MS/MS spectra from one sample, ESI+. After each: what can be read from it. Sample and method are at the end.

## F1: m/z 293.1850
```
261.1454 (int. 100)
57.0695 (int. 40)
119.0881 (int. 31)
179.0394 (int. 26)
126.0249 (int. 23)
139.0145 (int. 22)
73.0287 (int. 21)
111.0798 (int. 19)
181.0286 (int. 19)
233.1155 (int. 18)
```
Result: By mass alone: 73.0287 C3H5O2+, 57.0695 C4H9+. tR 9.1 min.

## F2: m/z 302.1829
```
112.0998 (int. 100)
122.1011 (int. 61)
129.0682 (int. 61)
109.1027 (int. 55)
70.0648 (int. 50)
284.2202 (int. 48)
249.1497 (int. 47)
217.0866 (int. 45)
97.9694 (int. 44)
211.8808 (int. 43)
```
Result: By mass alone: 70.0648 C4H8N+. tR 9.1 min.

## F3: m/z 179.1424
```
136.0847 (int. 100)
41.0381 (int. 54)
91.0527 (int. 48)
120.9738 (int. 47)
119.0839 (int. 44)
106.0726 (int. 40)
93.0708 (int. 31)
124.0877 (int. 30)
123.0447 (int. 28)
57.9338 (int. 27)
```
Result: Best ion formula, uncertain: C12H19O+. Much of the strong signal is not assigned to this ion. tR 9.2 min.

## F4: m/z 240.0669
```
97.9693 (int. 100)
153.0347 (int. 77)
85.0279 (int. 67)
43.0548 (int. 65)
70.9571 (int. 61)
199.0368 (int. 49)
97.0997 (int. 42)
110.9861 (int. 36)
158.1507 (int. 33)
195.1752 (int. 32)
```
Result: By mass alone: 85.0279 C4H5O2+, 43.0548 C3H7+. tR 9.2 min.

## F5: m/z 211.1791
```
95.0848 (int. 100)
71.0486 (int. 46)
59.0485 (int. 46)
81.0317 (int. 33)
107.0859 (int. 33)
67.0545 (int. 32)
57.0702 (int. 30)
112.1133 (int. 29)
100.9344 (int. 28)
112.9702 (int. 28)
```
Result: Ranked ion formulas (unconfirmed): C12H23N2O+ (55% of fragment height). By mass alone: 107.0859 C8H11+, 67.0545 C5H7+, 59.0485 C3H7O+, 57.0702 C4H9+. tR 9.2 min.

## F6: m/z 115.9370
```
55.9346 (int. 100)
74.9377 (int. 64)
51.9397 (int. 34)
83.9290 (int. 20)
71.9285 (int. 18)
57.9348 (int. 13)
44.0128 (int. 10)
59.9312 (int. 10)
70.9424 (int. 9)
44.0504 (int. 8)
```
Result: Likely inorganic or metal-containing ion. Estimated probability 0.80. tR 9.2 min.

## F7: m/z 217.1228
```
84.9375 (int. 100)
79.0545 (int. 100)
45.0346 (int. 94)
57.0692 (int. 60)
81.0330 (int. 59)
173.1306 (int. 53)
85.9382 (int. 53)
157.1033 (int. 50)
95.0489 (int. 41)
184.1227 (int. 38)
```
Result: By mass alone: 79.0545 C6H7+, 57.0692 C4H9+, 45.0346 C2H5O+. tR 9.3 min.

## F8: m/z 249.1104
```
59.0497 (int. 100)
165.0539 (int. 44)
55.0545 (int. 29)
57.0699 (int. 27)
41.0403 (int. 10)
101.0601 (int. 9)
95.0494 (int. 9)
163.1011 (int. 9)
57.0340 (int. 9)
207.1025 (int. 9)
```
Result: Best ion formula, uncertain: C12H18NaO4+. Estimated probability 0.66. tR 9.3 min.
Chance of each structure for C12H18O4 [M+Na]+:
- Dibutyl squarate, CCCCOc1c(OCCCC)c(=O)c1=O (23%)
- none of these (77%)
Annotated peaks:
- 207.1025 = C12H15O3+ (loss of H3NaO)
- 165.0539 = C9H9O3+ (loss of C3H9NaO)
- 101.0601 = C5H9O2+ (loss of C7H9NaO2)
- 95.0494 = C6H7O+ (loss of C6H11NaO3)
- 59.0497 = C3H7O+ (loss of C9H11NaO3)
- 57.0699 = C4H9+ (loss of C8H9NaO4)
- 57.0340 = C3H5O+ (loss of C9H13NaO3)
- 55.0545 = C4H7+ (loss of C8H11NaO4)

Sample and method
Source: Homo sapiens
MS platform: 6545 Q-TOF LC/MS
Study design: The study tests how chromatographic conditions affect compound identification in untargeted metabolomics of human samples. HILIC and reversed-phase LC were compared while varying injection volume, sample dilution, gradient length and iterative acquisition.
Dose: 5 uL injection
Method: reversed-phase LC
Study: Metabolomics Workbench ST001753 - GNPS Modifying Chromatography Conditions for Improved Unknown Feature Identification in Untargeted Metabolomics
Tags: GNPS
